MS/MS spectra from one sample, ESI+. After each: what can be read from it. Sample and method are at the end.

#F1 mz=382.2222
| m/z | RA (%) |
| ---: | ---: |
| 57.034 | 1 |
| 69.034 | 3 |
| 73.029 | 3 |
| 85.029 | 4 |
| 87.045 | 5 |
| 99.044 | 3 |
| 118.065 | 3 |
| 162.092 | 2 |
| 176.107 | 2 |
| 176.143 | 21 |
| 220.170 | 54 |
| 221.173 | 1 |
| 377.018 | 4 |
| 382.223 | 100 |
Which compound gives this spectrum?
Best ion formula, uncertain: C20H32NO6+. Estimated probability 0.84. Energy setting: 27.5.
Peak formulas, by exact mass: m/z 69.034 C4H5O+; m/z 73.029 C3H5O2+; m/z 85.029 C4H5O2+; m/z 87.045 C4H7O2+; m/z 99.044 C5H7O2+; m/z 118.065 C8H8N+; m/z 162.092 C10H12NO+; m/z 176.143 C12H18N+; m/z 220.170 C14H22NO+; m/z 382.223 C20H32NO6+ precursor

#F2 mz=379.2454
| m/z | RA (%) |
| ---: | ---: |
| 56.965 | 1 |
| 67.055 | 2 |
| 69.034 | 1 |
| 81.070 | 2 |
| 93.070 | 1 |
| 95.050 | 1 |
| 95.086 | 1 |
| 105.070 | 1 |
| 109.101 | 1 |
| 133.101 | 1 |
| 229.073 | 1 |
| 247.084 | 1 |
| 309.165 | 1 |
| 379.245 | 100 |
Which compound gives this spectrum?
Best ion formula, uncertain: C20H36NaO5+. Estimated probability 0.76. Energy setting: 27.5.
Chance of each structure for C20H36O5 [M+Na]+: PGF1alpha (LMFA03010137), CCCCCC(O)C=CC1C(O)CC(O)C1CCCCCCC(=O)O 22%; 13,14-dihydro Prostaglandin E1, CCCCCC(O)CCC1C(O)CC(=O)C1CCCCCCC(=O)O 3%; not listed 75%
Peak formulas, by exact mass: m/z 67.055 C5H7+; m/z 69.034 C4H5O+; m/z 81.070 C6H9+; m/z 93.070 C7H9+; m/z 95.050 C6H7O+; m/z 95.086 C7H11+; m/z 105.070 C8H9+; m/z 109.101 C8H13+; m/z 133.101 C10H13+; m/z 379.245 C20H36NaO5+ precursor

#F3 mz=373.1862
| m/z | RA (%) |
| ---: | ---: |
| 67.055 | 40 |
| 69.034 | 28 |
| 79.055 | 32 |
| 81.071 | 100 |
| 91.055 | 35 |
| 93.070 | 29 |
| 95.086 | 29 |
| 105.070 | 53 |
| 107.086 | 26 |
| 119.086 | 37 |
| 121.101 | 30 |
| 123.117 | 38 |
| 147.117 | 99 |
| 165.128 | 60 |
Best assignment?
Best ion formula, uncertain: C18H29O8+. Estimated probability 0.81. Energy setting: 27.5.
Peak formulas, by exact mass: m/z 67.055 C5H7+; m/z 69.034 C4H5O+; m/z 79.055 C6H7+; m/z 81.071 C6H9+; m/z 91.055 C7H7+; m/z 93.070 C7H9+; m/z 95.086 C7H11+; m/z 105.070 C8H9+; m/z 107.086 C8H11+; m/z 119.086 C9H11+; m/z 121.101 C9H13+; m/z 123.117 C9H15+; m/z 147.117 C11H15+; m/z 165.128 C11H17O+

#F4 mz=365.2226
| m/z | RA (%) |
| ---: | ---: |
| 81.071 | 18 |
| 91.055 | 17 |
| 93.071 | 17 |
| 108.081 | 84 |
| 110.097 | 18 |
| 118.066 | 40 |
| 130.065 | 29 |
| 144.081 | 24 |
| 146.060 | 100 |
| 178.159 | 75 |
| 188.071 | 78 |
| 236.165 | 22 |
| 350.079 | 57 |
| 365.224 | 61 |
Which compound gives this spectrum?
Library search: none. Candidate ion formulas, none certain: C23H29N2O2+ 0.56. Top candidate: [M+H]+ of C23H28N2O2. Assuming C23H29N2O2+: fragments: 236.165 C14H22NO2+, 188.071 C11H10NO2+, 178.159 C12H20N+, 146.060 C9H8NO+, 144.081 C10H10N+, 130.065 C9H8N+, 118.066 C8H8N+, 110.097 C7H12N+, 108.081 C7H10N+, 93.071 C7H9+, 91.055 C7H7+, 81.071 C6H9+. Energy setting: 27.5.

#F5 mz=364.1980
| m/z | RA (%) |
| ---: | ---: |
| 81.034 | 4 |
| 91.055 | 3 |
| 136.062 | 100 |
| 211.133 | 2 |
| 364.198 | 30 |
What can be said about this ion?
Best ion formula, uncertain: C17H26N5O4+. Estimated probability 0.66. Energy setting: 27.5.
Peak formulas, by exact mass: m/z 81.034 C5H5O+; m/z 136.062 C5H6N5+; m/z 364.198 C17H26N5O4+ precursor

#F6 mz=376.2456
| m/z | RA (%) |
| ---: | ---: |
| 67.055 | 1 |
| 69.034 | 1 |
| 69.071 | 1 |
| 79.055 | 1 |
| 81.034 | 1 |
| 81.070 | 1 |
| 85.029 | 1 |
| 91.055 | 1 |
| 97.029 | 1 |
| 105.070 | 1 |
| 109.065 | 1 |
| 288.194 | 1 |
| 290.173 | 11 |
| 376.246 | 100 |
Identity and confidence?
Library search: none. Candidate ion formulas, none certain: C20H33F3NO2+ 0.10; C20H35NNaO4+ 0.08. Fragments with one fitting formula: 109.065 C7H9O+, 105.070 C8H9+, 97.029 C5H5O2+, 85.029 C4H5O2+, 81.070 C6H9+. Energy setting: 27.5.

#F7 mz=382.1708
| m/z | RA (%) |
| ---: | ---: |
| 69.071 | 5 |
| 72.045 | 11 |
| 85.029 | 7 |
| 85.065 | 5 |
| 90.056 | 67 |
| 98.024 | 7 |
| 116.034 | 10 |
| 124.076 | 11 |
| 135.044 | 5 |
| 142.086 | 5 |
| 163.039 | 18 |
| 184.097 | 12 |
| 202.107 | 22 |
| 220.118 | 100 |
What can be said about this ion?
Tentatively CC(C)(COC1OC(CO)C(O)C(O)C1O)C(O)C(=O)NCCC(=O)O or a related isomer (C15H27NO10, [M+H]+). Likely class: Fatty Acyls. Estimated probability 0.66. Energy setting: 27.5.
Chance of each structure for C15H27NO10 [M+H]+: CC(C)(COC1OC(CO)C(O)C(O)C1O)C(O)C(=O)NCCC(=O)O 22%; not listed 78%
Peak formulas, by exact mass: m/z 69.071 C5H9+; m/z 72.045 C3H6NO+; m/z 85.029 C4H5O2+; m/z 85.065 C5H9O+; m/z 90.056 C3H8NO2+; m/z 98.024 C4H4NO2+; m/z 116.034 C4H6NO3+; m/z 124.076 C7H10NO+; m/z 135.044 C8H7O2+; m/z 142.086 C7H12NO2+; m/z 163.039 C9H7O3+; m/z 184.097 C9H14NO3+; m/z 202.107 C9H16NO4+; m/z 220.118 C9H18NO5+

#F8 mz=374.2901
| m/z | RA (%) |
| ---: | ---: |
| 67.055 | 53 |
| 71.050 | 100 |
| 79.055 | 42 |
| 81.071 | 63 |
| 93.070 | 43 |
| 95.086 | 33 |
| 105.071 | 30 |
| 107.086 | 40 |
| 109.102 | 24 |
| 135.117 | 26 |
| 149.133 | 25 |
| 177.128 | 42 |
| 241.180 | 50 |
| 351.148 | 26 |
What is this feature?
C20H40NO5+; most likely C20H36O5 as [M+NH4]+. No structure assigned. Estimated probability 0.83. Energy setting: 27.5.
Peak formulas, by exact mass: m/z 67.055 C5H7+; m/z 71.050 C4H7O+; m/z 79.055 C6H7+; m/z 81.071 C6H9+; m/z 93.070 C7H9+; m/z 95.086 C7H11+; m/z 105.071 C8H9+; m/z 107.086 C8H11+; m/z 109.102 C8H13+; m/z 135.117 C10H15+; m/z 149.133 C11H17+; m/z 177.128 C12H17O+; m/z 241.180 C14H25O3+

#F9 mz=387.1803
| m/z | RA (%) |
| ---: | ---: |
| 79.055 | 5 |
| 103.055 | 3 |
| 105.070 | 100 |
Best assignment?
Best ion formula, uncertain: C22H27O6+. Estimated probability 0.86. Energy setting: 27.5.
Peak formulas, by exact mass: m/z 79.055 C6H7+; m/z 105.070 C8H9+

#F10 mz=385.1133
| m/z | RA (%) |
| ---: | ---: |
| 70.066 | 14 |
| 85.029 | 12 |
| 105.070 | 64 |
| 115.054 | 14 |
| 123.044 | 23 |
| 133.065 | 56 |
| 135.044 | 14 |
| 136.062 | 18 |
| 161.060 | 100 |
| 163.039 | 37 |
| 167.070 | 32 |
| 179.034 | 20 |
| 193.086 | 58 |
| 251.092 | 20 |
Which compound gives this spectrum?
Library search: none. No confident formula. Fragments with one fitting formula: 136.062 C5H6N5+, 123.044 C7H7O2+, 115.054 C9H7+, 105.070 C8H9+, 85.029 C4H5O2+. Energy setting: 27.5.

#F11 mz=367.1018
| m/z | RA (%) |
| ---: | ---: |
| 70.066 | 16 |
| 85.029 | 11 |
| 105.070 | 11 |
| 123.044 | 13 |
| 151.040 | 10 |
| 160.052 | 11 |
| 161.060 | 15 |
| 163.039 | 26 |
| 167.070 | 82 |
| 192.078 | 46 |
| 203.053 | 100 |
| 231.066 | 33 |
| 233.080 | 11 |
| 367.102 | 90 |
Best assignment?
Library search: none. No confident formula. Fragments with one fitting formula: 167.070 C9H11O3+, 123.044 C7H7O2+, 105.070 C8H9+, 85.029 C4H5O2+. Energy setting: 27.5.

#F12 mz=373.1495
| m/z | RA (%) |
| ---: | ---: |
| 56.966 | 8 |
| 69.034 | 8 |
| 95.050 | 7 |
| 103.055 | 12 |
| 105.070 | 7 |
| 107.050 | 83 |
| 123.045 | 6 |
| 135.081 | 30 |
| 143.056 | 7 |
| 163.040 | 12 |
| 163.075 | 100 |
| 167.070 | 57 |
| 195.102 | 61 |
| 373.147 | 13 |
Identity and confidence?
C17H25O9+; most likely C17H24O9 as [M+H]+. No structure assigned. Estimated probability 0.74. Energy setting: 27.5.
Peak formulas, by exact mass: m/z 69.034 C4H5O+; m/z 95.050 C6H7O+; m/z 103.055 C8H7+; m/z 105.070 C8H9+; m/z 107.050 C7H7O+; m/z 123.045 C7H7O2+; m/z 135.081 C9H11O+; m/z 163.040 C9H7O3+; m/z 163.075 C10H11O2+; m/z 167.070 C9H11O3+; m/z 195.102 C11H15O3+; m/z 373.147 C17H25O9+ precursor

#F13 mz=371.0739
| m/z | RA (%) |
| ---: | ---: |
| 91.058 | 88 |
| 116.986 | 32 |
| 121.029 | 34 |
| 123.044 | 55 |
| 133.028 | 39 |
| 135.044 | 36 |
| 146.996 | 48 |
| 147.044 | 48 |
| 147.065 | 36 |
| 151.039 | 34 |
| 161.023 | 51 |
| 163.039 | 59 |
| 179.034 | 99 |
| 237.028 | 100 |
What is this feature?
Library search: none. No confident formula. Fragments with one fitting formula: 147.065 C6H11O4+, 123.044 C7H7O2+. Energy setting: 27.5.

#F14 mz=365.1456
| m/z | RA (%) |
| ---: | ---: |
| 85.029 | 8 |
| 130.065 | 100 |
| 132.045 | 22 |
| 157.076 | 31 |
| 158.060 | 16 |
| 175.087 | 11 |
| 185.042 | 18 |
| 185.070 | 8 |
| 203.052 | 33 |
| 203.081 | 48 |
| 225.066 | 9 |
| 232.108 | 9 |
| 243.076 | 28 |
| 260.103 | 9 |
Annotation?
C16H21N4O6+; most likely C16H20N4O6 as [M+H]+. No structure assigned. Estimated probability 0.78. Energy setting: 27.5.
Peak formulas, by exact mass: m/z 85.029 C4H5O2+; m/z 130.065 C9H8N+; m/z 132.045 C8H6NO+; m/z 157.076 C10H9N2+; m/z 158.060 C10H8NO+; m/z 175.087 C10H11N2O+; m/z 185.070 C11H9N2O+; m/z 203.081 C11H11N2O2+; m/z 225.066 C13H9N2O2+; m/z 232.108 C12H14N3O2+; m/z 243.076 C13H11N2O3+; m/z 260.103 C13H14N3O3+

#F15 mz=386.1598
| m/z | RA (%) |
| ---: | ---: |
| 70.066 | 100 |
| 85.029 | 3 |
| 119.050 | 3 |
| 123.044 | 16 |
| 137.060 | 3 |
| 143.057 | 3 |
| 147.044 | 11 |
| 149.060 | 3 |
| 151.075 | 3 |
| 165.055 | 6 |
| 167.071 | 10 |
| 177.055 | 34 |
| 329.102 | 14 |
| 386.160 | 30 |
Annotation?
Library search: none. No confident formula. Fragments with one fitting formula: 167.071 C9H11O3+, 123.044 C7H7O2+. Energy setting: 27.5.

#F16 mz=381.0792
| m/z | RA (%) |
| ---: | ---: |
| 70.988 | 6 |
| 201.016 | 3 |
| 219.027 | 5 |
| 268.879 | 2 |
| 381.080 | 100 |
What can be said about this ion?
Best ion formula, uncertain: C15H18NaO10+. Energy setting: 27.5.

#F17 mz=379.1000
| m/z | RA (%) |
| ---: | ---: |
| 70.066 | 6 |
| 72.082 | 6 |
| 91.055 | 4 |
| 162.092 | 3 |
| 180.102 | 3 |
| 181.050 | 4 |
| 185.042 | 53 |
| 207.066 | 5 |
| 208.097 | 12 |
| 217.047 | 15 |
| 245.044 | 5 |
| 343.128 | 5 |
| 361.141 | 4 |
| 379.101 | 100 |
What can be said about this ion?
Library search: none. No confident formula. Precursor loses C6H10O5 to 217.047. Energy setting: 27.5.

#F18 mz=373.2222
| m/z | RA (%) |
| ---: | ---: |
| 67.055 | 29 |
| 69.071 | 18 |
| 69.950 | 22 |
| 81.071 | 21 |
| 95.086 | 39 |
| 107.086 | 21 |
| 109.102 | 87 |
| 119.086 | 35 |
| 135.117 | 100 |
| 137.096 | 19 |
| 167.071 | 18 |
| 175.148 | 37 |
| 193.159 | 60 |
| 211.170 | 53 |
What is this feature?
C19H33O7+; most likely C19H32O7 as [M+H]+. No structure assigned. Likely class: Fatty Acyls. Estimated probability 0.94. Energy setting: 27.5.
Chance of each structure for C19H32O7 [M+H]+: CC1=CC(=O)CC(C)(C)C1CCC(C)OC1OC(CO)C(O)C(O)C1O 12%; not listed 88%
Peak formulas, by exact mass: m/z 67.055 C5H7+; m/z 69.071 C5H9+; m/z 81.071 C6H9+; m/z 95.086 C7H11+; m/z 107.086 C8H11+; m/z 109.102 C8H13+; m/z 119.086 C9H11+; m/z 135.117 C10H15+; m/z 137.096 C9H13O+; m/z 167.071 C9H11O3+; m/z 175.148 C13H19+; m/z 193.159 C13H21O+; m/z 211.170 C13H23O2+

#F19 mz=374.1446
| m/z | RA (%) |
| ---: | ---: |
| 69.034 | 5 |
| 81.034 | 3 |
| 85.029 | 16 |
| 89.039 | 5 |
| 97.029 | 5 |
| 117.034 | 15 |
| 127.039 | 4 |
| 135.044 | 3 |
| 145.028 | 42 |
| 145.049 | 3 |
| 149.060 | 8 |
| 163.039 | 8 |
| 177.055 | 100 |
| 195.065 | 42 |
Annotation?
Tentatively COc1cc(C=CC(=O)O)ccc1OC1OC(CO)C(O)C(O)C1O or a related isomer (C16H20O9, [M+NH4]+). Likely class: Organooxygen compounds. Estimated probability 0.61. Energy setting: 27.5.
Chance of each structure for C16H20O9 [M+NH4]+: COc1cc(C=CC(=O)O)ccc1OC1OC(CO)C(O)C(O)C1O 61%; Feruloyl Hexoside, COc1cc(C=CC(=O)OC2OC(CO)C(O)C(O)C2O)ccc1O 12%; not listed 27%
Peak formulas, by exact mass: m/z 69.034 C4H5O+; m/z 85.029 C4H5O2+; m/z 89.039 C7H5+; m/z 97.029 C5H5O2+; m/z 117.034 C8H5O+; m/z 145.028 C9H5O2+; m/z 149.060 C9H9O2+; m/z 163.039 C9H7O3+; m/z 177.055 C10H9O3+; m/z 195.065 C10H11O4+

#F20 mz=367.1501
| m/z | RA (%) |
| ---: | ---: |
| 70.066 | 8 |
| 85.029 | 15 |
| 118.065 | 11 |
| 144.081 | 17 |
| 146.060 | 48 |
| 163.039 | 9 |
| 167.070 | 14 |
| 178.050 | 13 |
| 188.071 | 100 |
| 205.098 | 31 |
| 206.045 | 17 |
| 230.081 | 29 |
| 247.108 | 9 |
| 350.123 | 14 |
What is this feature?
Tentatively 1-beta-D-Glucopyranosyl-L-tryptophan, NC(Cc1cn(C2OC(CO)C(O)C(O)C2O)c2ccccc12)C(=O)O or a related isomer (C17H22N2O7, [M+H]+). Estimated probability 0.59. Energy setting: 27.5.
Chance of each structure for C17H22N2O7 [M+H]+: Tryptophan 2-C-mannoside, NC(Cc1c(C2OC(CO)C(O)C(O)C2O)[nH]c2ccccc12)C(=O)O 29%; 1-beta-D-Glucopyranosyl-L-tryptophan, NC(Cc1cn(C2OC(CO)C(O)C(O)C2O)c2ccccc12)C(=O)O 9%; NC(Cc1c[nH]c2ccccc12)C(=O)OC1C(O)OC(CO)C(O)C1O 4%; not listed 58%
Peak formulas, by exact mass: m/z 70.066 C4H8N+; m/z 85.029 C4H5O2+; m/z 118.065 C8H8N+; m/z 144.081 C10H10N+; m/z 146.060 C9H8NO+; m/z 163.039 C9H7O3+; m/z 167.070 C9H11O3+; m/z 178.050 C9H8NO3+; m/z 188.071 C11H10NO2+; m/z 205.098 C11H13N2O2+; m/z 206.045 C10H8NO4+; m/z 230.081 C13H12NO3+; m/z 247.108 C13H15N2O3+; m/z 350.123 C17H20NO7+ (loss of NH3)

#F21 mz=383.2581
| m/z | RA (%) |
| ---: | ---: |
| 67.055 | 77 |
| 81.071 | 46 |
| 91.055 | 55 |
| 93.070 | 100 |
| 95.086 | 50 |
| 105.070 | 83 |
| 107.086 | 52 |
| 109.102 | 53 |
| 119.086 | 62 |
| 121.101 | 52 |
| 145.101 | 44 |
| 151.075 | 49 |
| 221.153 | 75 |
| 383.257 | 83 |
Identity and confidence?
C25H35O3+; most likely C25H34O3 as [M+H]+. No structure assigned. Likely class: Prenol lipids. Estimated probability 0.74. Energy setting: 27.5.
Chance of each structure for C25H34O3 [M+H]+: 5,6-epoxy-3-hydroxy-5,6-dihydro-12'-apo-beta-caroten-12'-al, CC(C=O)=CC=CC=C(C)C=CC=C(C)C=CC12OC1(C)CC(O)CC2(C)C 25%; CC(C=O)=CC=CC=C(C)C=CC=C(C)C=C=C1C(C)(C)CC(O)CC1(C)O 4%; CC(C=CC=C(C)C=CC1=C(C)C(=O)C(O)CC1(C)C)=CC=CC=C(C)CO (in silico) 3%; not listed 68%
Peak formulas, by exact mass: m/z 67.055 C5H7+; m/z 81.071 C6H9+; m/z 91.055 C7H7+; m/z 93.070 C7H9+; m/z 95.086 C7H11+; m/z 105.070 C8H9+; m/z 107.086 C8H11+; m/z 109.102 C8H13+; m/z 119.086 C9H11+; m/z 121.101 C9H13+; m/z 145.101 C11H13+; m/z 151.075 C9H11O2+; m/z 221.153 C14H21O2+; m/z 383.257 C25H35O3+ precursor

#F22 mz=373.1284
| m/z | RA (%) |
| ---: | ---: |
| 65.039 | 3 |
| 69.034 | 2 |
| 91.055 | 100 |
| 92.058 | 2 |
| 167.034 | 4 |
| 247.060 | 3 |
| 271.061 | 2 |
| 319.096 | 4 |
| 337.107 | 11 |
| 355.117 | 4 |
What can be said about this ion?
C20H21O7+; most likely C20H20O7 as [M+H]+. No structure assigned. Estimated probability 0.86. Energy setting: 27.5.
Peak formulas, by exact mass: m/z 91.055 C7H7+; m/z 319.096 C20H15O4+ (loss of 3 H2O); m/z 337.107 C20H17O5+ (loss of 2 H2O)

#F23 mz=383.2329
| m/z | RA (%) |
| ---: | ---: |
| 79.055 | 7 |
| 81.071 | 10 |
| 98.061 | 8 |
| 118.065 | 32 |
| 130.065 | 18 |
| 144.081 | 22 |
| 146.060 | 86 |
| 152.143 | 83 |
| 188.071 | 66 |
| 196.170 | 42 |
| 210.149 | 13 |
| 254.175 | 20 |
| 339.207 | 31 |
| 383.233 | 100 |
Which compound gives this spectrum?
C23H31N2O3+; most likely C23H30N2O3 as [M+H]+. No structure assigned. Estimated probability 0.89. Energy setting: 27.5.
Peak formulas, by exact mass: m/z 79.055 C6H7+; m/z 81.071 C6H9+; m/z 98.061 C5H8NO+; m/z 118.065 C8H8N+; m/z 130.065 C9H8N+; m/z 144.081 C10H10N+; m/z 146.060 C9H8NO+; m/z 152.143 C10H18N+; m/z 188.071 C11H10NO2+; m/z 196.170 C12H22NO+; m/z 210.149 C12H20NO2+; m/z 254.175 C14H24NO3+; m/z 339.207 C21H27N2O2+ (loss of C2H4O); m/z 383.233 C23H31N2O3+ precursor

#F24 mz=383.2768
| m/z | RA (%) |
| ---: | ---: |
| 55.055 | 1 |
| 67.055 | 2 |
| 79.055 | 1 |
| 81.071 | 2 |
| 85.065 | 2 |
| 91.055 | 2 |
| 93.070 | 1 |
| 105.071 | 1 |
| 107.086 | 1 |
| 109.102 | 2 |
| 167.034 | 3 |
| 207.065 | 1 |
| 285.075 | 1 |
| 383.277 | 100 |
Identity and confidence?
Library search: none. No confident formula. Fragments with one fitting formula: 109.102 C8H13+, 107.086 C8H11+, 93.070 C7H9+, 91.055 C7H7+, 85.065 C5H9O+. Energy setting: 27.5.

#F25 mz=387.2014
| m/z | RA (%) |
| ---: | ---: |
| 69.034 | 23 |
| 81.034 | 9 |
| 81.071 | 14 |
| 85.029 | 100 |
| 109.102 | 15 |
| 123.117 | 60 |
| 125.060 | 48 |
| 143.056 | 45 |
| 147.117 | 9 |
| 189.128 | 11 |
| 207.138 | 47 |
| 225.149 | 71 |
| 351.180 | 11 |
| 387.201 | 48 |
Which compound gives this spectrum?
C19H31O8+; most likely C19H30O8 as [M+H]+. No structure assigned. Estimated probability 0.81. Energy setting: 27.5.
Chance of each structure for C19H30O8 [M+H]+: CC(=O)C=C(O)C1=C(C)CC(OC2OC(CO)C(O)C(O)C2O)CC1(C)C 16%; CC(=O)C=CC12OC1(C)CC(OC1OC(CO)C(O)C(O)C1O)CC2(C)C 4%; not listed 80%
Peak formulas, by exact mass: m/z 69.034 C4H5O+; m/z 81.034 C5H5O+; m/z 81.071 C6H9+; m/z 85.029 C4H5O2+; m/z 109.102 C8H13+; m/z 123.117 C9H15+; m/z 125.060 C7H9O2+; m/z 147.117 C11H15+; m/z 189.128 C13H17O+; m/z 207.138 C13H19O2+; m/z 225.149 C13H21O3+; m/z 351.180 C19H27O6+ (loss of 2 H2O); m/z 387.201 C19H31O8+ precursor

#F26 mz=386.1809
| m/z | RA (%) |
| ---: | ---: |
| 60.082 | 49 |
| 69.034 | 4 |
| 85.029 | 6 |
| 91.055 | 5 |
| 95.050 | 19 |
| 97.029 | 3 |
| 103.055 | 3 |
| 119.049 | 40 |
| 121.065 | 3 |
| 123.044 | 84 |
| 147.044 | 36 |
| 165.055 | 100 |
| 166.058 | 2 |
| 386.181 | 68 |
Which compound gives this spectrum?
C18H28NO8+; most likely C18H27NO8 as [M+H]+. No structure assigned. Likely class: Carboxylic acids and derivatives. Estimated probability 0.82. Energy setting: 27.5.
Chance of each structure for C18H27NO8 [M+H]+: C[N+](C)(C)C(Cc1ccc(OC2OC(CO)C(O)C(O)C2O)cc1)C(=O)[O-] (in silico) 13%; not listed 87%
Peak formulas, by exact mass: m/z 60.082 C3H10N+; m/z 85.029 C4H5O2+; m/z 91.055 C7H7+; m/z 95.050 C6H7O+; m/z 119.049 C8H7O+; m/z 123.044 C7H7O2+; m/z 147.044 C9H7O2+; m/z 165.055 C9H9O3+; m/z 386.181 C18H28NO8+ precursor

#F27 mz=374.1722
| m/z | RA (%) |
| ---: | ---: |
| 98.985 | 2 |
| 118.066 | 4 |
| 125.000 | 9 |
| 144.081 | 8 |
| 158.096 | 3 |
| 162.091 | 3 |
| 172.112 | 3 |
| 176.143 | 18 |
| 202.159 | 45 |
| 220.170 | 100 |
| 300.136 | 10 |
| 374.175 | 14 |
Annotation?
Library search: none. Candidate ion formulas, none certain: C17H29NO6P+ 0.10. Fragments with one fitting formula: 144.081 C10H10N+. Energy setting: 27.5.

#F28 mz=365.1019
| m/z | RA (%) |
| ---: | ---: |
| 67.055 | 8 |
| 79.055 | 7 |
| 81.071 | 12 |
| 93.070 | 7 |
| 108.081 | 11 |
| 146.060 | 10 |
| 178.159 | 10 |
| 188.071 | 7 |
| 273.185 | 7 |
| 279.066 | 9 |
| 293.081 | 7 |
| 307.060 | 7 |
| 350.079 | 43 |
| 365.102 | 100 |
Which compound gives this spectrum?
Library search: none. No confident formula. Fragments with one fitting formula: 108.081 C7H10N+, 93.070 C7H9+. Energy setting: 27.5.

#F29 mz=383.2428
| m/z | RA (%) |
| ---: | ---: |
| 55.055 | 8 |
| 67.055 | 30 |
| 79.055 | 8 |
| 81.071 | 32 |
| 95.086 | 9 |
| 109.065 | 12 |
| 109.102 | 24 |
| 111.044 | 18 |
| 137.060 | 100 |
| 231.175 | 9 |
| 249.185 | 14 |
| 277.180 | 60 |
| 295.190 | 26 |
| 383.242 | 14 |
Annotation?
C21H35O6+; most likely C21H34O6 as [M+H]+. No structure assigned. Estimated probability 0.80. Energy setting: 27.5.
Peak formulas, by exact mass: m/z 55.055 C4H7+; m/z 67.055 C5H7+; m/z 79.055 C6H7+; m/z 81.071 C6H9+; m/z 95.086 C7H11+; m/z 109.065 C7H9O+; m/z 109.102 C8H13+; m/z 111.044 C6H7O2+; m/z 137.060 C8H9O2+; m/z 231.175 C16H23O+; m/z 249.185 C16H25O2+; m/z 277.180 C17H25O3+; m/z 295.190 C17H27O4+ (loss of C4H8O2); m/z 383.242 C21H35O6+ precursor

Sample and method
Study organism: Wisteria sinensis
MS platform: Q Exactive
Study: Reference metabolome of Wisteria sinensis, several tissues, redundant spectra removed
